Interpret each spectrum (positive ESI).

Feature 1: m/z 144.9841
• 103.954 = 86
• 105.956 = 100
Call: Likely inorganic or metal-containing ion. This scan alone may not settle the call. Eluted at 802 s. CE 20.

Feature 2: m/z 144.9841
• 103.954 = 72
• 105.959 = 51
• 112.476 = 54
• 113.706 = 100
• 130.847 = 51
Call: Likely inorganic or metal-containing ion. This scan alone may not settle the call. Eluted at 802 s. CE 20.

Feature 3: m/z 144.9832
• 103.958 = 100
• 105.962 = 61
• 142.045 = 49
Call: Tentative composition C5H2N2NaS+. This scan alone may not settle the call. Much of the strong signal is not assigned to this ion. Eluted at 797 s. CE 20.

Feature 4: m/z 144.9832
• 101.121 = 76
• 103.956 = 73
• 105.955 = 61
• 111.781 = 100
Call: Tentative composition C5H2N2NaS+. This scan alone may not settle the call. Much of the strong signal is not assigned to this ion. Eluted at 797 s. CE 20.

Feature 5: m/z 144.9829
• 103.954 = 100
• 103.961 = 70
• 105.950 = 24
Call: Tentative composition C5H2N2NaS+. This scan alone may not settle the call. Much of the strong signal is not assigned to this ion. Eluted at 798 s. CE 20.

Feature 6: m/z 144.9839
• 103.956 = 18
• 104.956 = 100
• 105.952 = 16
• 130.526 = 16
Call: Likely inorganic or metal-containing ion. Eluted at 803 s. CE 20.

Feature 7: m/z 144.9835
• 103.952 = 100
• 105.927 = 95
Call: Tentative composition C5H2N2NaS+. This scan alone may not settle the call. Much of the strong signal is not assigned to this ion. Eluted at 799 s. CE 20.

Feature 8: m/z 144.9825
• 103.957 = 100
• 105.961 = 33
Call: Tentative composition C5H2N2NaS+. This scan alone may not settle the call. Much of the strong signal is not assigned to this ion. Eluted at 800 s. CE 20.

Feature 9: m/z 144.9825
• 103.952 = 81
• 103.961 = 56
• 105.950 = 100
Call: Tentative composition C5H2N2NaS+. This scan alone may not settle the call. Much of the strong signal is not assigned to this ion. Eluted at 800 s. CE 20.

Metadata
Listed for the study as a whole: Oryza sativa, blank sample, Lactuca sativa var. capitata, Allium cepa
MS platform: Waters Xevo G2 Q-Tof
Sample metadata: biomaterial provider: NARO Genebank; organism: Glycine max; cultivar: Misuzu
Project: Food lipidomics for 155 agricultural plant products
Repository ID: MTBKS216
